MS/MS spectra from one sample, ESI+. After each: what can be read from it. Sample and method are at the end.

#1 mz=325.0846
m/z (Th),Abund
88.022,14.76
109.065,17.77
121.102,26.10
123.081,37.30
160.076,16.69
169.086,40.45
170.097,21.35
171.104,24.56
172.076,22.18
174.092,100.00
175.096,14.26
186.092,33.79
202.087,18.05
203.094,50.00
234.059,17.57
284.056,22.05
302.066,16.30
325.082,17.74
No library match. Formula: undetermined. Fragments with one fitting formula: 123.081 C8H11O+, 121.102 C9H13+, 109.065 C7H9O+. RT 19.6 min.

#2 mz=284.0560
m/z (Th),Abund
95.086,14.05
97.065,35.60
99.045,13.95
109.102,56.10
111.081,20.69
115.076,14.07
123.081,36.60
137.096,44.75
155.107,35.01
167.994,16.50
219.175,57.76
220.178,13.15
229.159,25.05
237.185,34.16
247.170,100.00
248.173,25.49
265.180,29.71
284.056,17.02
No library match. Formula: undetermined. Fragments with one fitting formula: 99.045 C5H7O2+. RT 19.6 min.

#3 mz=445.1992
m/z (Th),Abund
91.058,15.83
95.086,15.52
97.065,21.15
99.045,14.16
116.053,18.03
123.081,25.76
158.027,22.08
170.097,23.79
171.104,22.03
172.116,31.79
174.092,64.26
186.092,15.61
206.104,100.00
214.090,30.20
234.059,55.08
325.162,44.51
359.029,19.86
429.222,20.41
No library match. Formula: undetermined. Fragments with one fitting formula: 123.081 C8H11O+, 99.045 C5H7O2+, 97.065 C6H9O+, 95.086 C7H11+. RT 19.6 min.

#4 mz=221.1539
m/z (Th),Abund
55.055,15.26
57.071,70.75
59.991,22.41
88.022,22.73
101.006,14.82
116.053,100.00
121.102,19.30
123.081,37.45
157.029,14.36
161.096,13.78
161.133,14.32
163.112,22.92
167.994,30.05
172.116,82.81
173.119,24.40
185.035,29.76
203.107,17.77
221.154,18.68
The ion is C14H21O2+. Much of the strong signal is not assigned to this ion. RT 19.6 min.

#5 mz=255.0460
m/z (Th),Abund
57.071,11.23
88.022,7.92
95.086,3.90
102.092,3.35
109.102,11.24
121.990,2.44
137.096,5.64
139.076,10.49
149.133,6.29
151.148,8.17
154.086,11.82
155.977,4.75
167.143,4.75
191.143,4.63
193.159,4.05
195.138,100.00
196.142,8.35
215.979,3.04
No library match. Formula: undetermined. Fragments with one fitting formula: 57.071 C4H9+. RT 19.6 min.

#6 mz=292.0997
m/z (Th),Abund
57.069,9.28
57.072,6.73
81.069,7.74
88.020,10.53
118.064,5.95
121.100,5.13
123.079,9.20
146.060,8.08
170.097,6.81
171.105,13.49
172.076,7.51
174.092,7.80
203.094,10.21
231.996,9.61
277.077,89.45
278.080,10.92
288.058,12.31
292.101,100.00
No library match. Tentative formulas, best first: C15H18NO3S+ 0.15. RT 19.6 min.

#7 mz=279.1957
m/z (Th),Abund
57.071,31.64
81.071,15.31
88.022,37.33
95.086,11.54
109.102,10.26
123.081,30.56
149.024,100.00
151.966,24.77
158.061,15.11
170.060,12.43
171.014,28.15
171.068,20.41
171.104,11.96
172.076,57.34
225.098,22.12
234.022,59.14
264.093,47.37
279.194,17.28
The ion is C17H27O3+. RT 19.6 min.

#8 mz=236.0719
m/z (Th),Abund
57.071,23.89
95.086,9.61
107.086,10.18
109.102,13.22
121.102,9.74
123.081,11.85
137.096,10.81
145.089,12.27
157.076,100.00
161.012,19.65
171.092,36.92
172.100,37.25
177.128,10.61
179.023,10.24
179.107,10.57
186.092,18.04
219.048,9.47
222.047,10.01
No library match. Formula: undetermined. Fragments with one fitting formula: 157.076 C10H9N2+, 57.071 C4H9+. RT 19.6 min.

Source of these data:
Source given for the study: environmental samples
Study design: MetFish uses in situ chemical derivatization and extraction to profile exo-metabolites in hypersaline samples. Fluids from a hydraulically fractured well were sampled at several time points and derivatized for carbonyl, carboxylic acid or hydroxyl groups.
Material: fracking fluid
Method: amino acid targeted analysis
Project: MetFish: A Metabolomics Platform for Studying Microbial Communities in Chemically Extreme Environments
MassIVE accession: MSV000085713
